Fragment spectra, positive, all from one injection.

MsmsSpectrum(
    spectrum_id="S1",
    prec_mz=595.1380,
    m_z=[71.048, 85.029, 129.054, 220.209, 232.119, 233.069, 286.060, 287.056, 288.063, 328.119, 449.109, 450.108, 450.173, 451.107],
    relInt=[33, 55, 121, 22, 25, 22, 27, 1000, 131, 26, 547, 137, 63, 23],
    annotation=["", "C4H5O2+", "C6H9O3+", "", "", "", "", "C15H11O6+", "", "", "C21H21O11+", "", "", ""]
)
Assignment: Ion C30H27O13+, likely [M+H]+ of C30H26O13; structure open. Class: Flavonoids. It comes off at 5.1 min.
Ranked candidates for C30H26O13 [M+H]+: Tiliroside, O=C(C=Cc1ccc(O)cc1)OCC1OC(Oc2c(-c3ccc(O)cc3)oc3cc(O)cc(O)c3c2=O)C(O)C(O)C1O (0.10); buddlenoid A, O=C(C=Cc1ccc(O)cc1)OCC1OC(Oc2cc(O)c3c(=O)c(O)c(-c4ccc(O)cc4)oc3c2)C(O)C(O)C1O (0.05); O=C(C=Cc1ccc(O)cc1)OCC1OC(Oc2cc3c(O)cc(=O)cc-3oc2-c2ccc(O)c(O)c2)C(O)C(O)C1O (0.04); 7-O-(4-Hydroxycinnamoyl) astragalin, O=C(C=Cc1ccc(O)cc1)Oc1cc(O)c2c(=O)c(OC3OC(CO)C(O)C(O)C3O)c(-c3ccc(O)cc3)oc2c1 (0.03); none of these (0.78)

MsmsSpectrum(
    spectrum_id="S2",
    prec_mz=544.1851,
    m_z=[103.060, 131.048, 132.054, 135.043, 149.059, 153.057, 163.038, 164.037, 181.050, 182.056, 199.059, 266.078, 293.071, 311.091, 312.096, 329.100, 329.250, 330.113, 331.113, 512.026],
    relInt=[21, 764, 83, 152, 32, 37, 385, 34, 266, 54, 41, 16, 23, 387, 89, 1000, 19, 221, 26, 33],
    annotation=["", "C9H7O+", "", "C8H7O2+", "", "", "C9H7O3+", "", "C9H9O4+", "", "C9H11O5+", "", "", "C18H15O5+", "", "C18H17O6+", "", "C21H16NO3+", "", ""]
)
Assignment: Ion formula probably C27H30NO11+. It comes off at 4.8 min.

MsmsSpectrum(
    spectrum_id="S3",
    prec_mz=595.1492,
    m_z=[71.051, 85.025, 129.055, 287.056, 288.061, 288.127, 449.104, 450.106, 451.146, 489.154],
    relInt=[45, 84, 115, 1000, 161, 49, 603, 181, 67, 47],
    annotation=["C4H7O+", "", "C6H9O3+", "C15H11O6+", "", "", "", "", "", "C28H25O8+"]
)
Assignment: Ion C30H27O13+, likely [M+H]+ of C30H26O13; structure open. Class: Flavonoids. It comes off at 4.9 min.
Ranked candidates for C30H26O13 [M+H]+: Tiliroside, O=C(C=Cc1ccc(O)cc1)OCC1OC(Oc2c(-c3ccc(O)cc3)oc3cc(O)cc(O)c3c2=O)C(O)C(O)C1O (0.10); buddlenoid A, O=C(C=Cc1ccc(O)cc1)OCC1OC(Oc2cc(O)c3c(=O)c(O)c(-c4ccc(O)cc4)oc3c2)C(O)C(O)C1O (0.05); O=C(C=Cc1ccc(O)cc1)OCC1OC(Oc2cc3c(O)cc(=O)cc-3oc2-c2ccc(O)c(O)c2)C(O)C(O)C1O (0.04); 7-O-(4-Hydroxycinnamoyl) astragalin, O=C(C=Cc1ccc(O)cc1)Oc1cc(O)c2c(=O)c(OC3OC(CO)C(O)C(O)C3O)c(-c3ccc(O)cc3)oc2c1 (0.03); none of these (0.78)

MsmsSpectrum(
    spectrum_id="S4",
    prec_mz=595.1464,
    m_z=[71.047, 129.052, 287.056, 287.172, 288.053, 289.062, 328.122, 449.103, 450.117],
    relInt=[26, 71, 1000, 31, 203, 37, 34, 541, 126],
    annotation=["", "", "C15H11O6+", "", "", "", "", "", ""]
)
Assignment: Ion C30H27O13+, likely [M+H]+ of C30H26O13; structure open. Class: Flavonoids. It comes off at 5.1 min.
Ranked candidates for C30H26O13 [M+H]+: Tiliroside, O=C(C=Cc1ccc(O)cc1)OCC1OC(Oc2c(-c3ccc(O)cc3)oc3cc(O)cc(O)c3c2=O)C(O)C(O)C1O (0.10); buddlenoid A, O=C(C=Cc1ccc(O)cc1)OCC1OC(Oc2cc(O)c3c(=O)c(O)c(-c4ccc(O)cc4)oc3c2)C(O)C(O)C1O (0.05); O=C(C=Cc1ccc(O)cc1)OCC1OC(Oc2cc3c(O)cc(=O)cc-3oc2-c2ccc(O)c(O)c2)C(O)C(O)C1O (0.04); 7-O-(4-Hydroxycinnamoyl) astragalin, O=C(C=Cc1ccc(O)cc1)Oc1cc(O)c2c(=O)c(OC3OC(CO)C(O)C(O)C3O)c(-c3ccc(O)cc3)oc2c1 (0.03); none of these (0.78)

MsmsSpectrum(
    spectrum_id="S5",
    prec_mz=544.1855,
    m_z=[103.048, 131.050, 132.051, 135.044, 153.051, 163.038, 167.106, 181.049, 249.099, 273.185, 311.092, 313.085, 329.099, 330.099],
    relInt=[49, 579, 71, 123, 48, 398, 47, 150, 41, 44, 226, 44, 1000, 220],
    annotation=["", "C9H7O+", "", "C8H7O2+", "", "C9H7O3+", "C10H15O2+", "C9H9O4+", "", "C18H25O2+", "C18H15O5+", "", "C18H17O6+", ""]
)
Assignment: Ion formula probably C27H30NO11+. It comes off at 4.3 min.

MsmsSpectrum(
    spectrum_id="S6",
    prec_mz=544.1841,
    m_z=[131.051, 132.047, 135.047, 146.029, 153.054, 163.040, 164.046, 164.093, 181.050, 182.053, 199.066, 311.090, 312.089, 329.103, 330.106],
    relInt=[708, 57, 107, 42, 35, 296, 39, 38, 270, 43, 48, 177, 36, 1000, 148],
    annotation=["", "", "", "", "", "C9H7O3+", "", "", "C9H9O4+", "", "", "C18H15O5+", "", "C18H17O6+", ""]
)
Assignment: Ion formula probably C27H30NO11+. It comes off at 4.4 min.

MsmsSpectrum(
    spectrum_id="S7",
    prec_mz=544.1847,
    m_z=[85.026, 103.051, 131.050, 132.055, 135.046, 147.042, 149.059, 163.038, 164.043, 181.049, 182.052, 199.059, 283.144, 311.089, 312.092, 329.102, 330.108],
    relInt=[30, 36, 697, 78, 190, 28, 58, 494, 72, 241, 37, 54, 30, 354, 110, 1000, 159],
    annotation=["", "", "C9H7O+", "", "C8H7O2+", "", "C9H9O2+", "C9H7O3+", "", "C9H9O4+", "", "C9H11O5+", "", "C18H15O5+", "", "C18H17O6+", ""]
)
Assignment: Ion formula probably C27H30NO11+. It comes off at 4.8 min.

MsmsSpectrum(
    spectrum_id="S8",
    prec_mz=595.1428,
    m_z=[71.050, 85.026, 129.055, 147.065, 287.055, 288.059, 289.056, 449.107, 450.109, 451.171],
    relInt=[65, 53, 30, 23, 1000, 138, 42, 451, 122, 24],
    annotation=["C4H7O+", "", "", "", "C15H11O6+", "", "C11H13O9+", "", "", ""]
)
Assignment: Ion C30H27O13+, likely [M+H]+ of C30H26O13; structure open. Class: Flavonoids. It comes off at 5.1 min.
Ranked candidates for C30H26O13 [M+H]+: Tiliroside, O=C(C=Cc1ccc(O)cc1)OCC1OC(Oc2c(-c3ccc(O)cc3)oc3cc(O)cc(O)c3c2=O)C(O)C(O)C1O (0.10); buddlenoid A, O=C(C=Cc1ccc(O)cc1)OCC1OC(Oc2cc(O)c3c(=O)c(O)c(-c4ccc(O)cc4)oc3c2)C(O)C(O)C1O (0.05); O=C(C=Cc1ccc(O)cc1)OCC1OC(Oc2cc3c(O)cc(=O)cc-3oc2-c2ccc(O)c(O)c2)C(O)C(O)C1O (0.04); 7-O-(4-Hydroxycinnamoyl) astragalin, O=C(C=Cc1ccc(O)cc1)Oc1cc(O)c2c(=O)c(OC3OC(CO)C(O)C(O)C3O)c(-c3ccc(O)cc3)oc2c1 (0.03); none of these (0.78)

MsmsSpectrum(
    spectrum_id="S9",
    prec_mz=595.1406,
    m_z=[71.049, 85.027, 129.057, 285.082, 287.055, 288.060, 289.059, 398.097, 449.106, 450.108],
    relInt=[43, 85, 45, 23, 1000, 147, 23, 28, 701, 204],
    annotation=["C4H7O+", "C4H5O2+", "", "", "C15H11O6+", "", "", "", "", ""]
)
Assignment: Ion C30H27O13+, likely [M+H]+ of C30H26O13; structure open. Class: Flavonoids. It comes off at 5.1 min.
Ranked candidates for C30H26O13 [M+H]+: Tiliroside, O=C(C=Cc1ccc(O)cc1)OCC1OC(Oc2c(-c3ccc(O)cc3)oc3cc(O)cc(O)c3c2=O)C(O)C(O)C1O (0.10); buddlenoid A, O=C(C=Cc1ccc(O)cc1)OCC1OC(Oc2cc(O)c3c(=O)c(O)c(-c4ccc(O)cc4)oc3c2)C(O)C(O)C1O (0.05); O=C(C=Cc1ccc(O)cc1)OCC1OC(Oc2cc3c(O)cc(=O)cc-3oc2-c2ccc(O)c(O)c2)C(O)C(O)C1O (0.04); 7-O-(4-Hydroxycinnamoyl) astragalin, O=C(C=Cc1ccc(O)cc1)Oc1cc(O)c2c(=O)c(OC3OC(CO)C(O)C(O)C3O)c(-c3ccc(O)cc3)oc2c1 (0.03); none of these (0.78)

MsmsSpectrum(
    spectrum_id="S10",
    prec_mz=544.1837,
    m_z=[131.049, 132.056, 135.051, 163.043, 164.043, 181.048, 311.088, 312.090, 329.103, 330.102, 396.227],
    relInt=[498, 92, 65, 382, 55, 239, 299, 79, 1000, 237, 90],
    annotation=["C9H7O+", "", "", "", "", "C9H9O4+", "C18H15O5+", "", "C18H17O6+", "C10H20NO11+", ""]
)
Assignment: Ion formula probably C27H30NO11+. It comes off at 4.2 min.

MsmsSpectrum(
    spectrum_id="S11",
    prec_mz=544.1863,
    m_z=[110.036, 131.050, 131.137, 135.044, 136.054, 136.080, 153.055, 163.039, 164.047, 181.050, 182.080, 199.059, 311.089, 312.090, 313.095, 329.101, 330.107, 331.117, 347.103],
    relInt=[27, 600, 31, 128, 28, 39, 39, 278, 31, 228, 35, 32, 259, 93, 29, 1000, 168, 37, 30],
    annotation=["", "C9H7O+", "", "C8H7O2+", "", "", "", "C9H7O3+", "", "C9H9O4+", "", "", "C18H15O5+", "", "", "C18H17O6+", "", "", ""]
)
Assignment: Ion formula probably C27H30NO11+. It comes off at 4.7 min.

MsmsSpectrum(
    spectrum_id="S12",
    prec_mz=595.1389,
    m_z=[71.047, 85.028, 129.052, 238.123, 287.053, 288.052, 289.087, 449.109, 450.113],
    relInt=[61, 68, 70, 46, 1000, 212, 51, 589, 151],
    annotation=["C4H7O+", "C4H5O2+", "", "", "C15H11O6+", "", "C19H13O3+", "C21H21O11+", ""]
)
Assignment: Ion C30H27O13+, likely [M+H]+ of C30H26O13; structure open. Class: Flavonoids. It comes off at 4.9 min.
Ranked candidates for C30H26O13 [M+H]+: Tiliroside, O=C(C=Cc1ccc(O)cc1)OCC1OC(Oc2c(-c3ccc(O)cc3)oc3cc(O)cc(O)c3c2=O)C(O)C(O)C1O (0.10); buddlenoid A, O=C(C=Cc1ccc(O)cc1)OCC1OC(Oc2cc(O)c3c(=O)c(O)c(-c4ccc(O)cc4)oc3c2)C(O)C(O)C1O (0.05); O=C(C=Cc1ccc(O)cc1)OCC1OC(Oc2cc3c(O)cc(=O)cc-3oc2-c2ccc(O)c(O)c2)C(O)C(O)C1O (0.04); 7-O-(4-Hydroxycinnamoyl) astragalin, O=C(C=Cc1ccc(O)cc1)Oc1cc(O)c2c(=O)c(OC3OC(CO)C(O)C(O)C3O)c(-c3ccc(O)cc3)oc2c1 (0.03); none of these (0.78)

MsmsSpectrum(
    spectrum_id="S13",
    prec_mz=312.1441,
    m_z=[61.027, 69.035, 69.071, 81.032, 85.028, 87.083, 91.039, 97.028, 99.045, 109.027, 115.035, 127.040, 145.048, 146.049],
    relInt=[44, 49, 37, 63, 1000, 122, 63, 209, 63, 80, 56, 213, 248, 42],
    annotation=["C2H5O2+", "C4H5O+", "", "C5H5O+", "C4H5O2+", "", "C3H7O3+", "C5H5O2+", "C5H7O2+", "C6H5O2+", "", "C6H7O3+", "C6H9O4+", ""]
)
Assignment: Ion formula probably C15H22NO6+. It comes off at 2.7 min.

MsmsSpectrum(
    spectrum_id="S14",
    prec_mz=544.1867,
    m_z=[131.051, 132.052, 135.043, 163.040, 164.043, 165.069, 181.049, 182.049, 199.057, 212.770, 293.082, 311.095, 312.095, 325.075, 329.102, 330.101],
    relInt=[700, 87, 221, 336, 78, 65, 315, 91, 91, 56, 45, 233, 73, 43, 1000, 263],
    annotation=["C9H7O+", "", "C8H7O2+", "C9H7O3+", "", "C13H9+", "C9H9O4+", "", "", "", "C18H13O4+", "C11H19O10+", "C10H18NO10+", "C11H17O11+", "C18H17O6+", "C10H20NO11+"]
)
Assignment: Ion formula probably C27H30NO11+. It comes off at 4.7 min.

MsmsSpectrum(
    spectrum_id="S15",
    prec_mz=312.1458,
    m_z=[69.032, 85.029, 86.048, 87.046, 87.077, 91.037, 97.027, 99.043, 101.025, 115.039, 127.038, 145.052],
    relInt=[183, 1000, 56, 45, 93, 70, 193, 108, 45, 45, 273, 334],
    annotation=["C4H5O+", "C4H5O2+", "", "", "", "C3H7O3+", "C5H5O2+", "C5H7O2+", "", "C5H7O3+", "C6H7O3+", ""]
)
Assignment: Ion formula probably C15H22NO6+. This scan alone may not settle the call. It comes off at 2.7 min.

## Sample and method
Organisms in the study include: Myoporeae, Eremophila, Bontia daphnoides, Myoporum
Acquired on: micrOTOF-Q II
Material: leaf extract
Dataset: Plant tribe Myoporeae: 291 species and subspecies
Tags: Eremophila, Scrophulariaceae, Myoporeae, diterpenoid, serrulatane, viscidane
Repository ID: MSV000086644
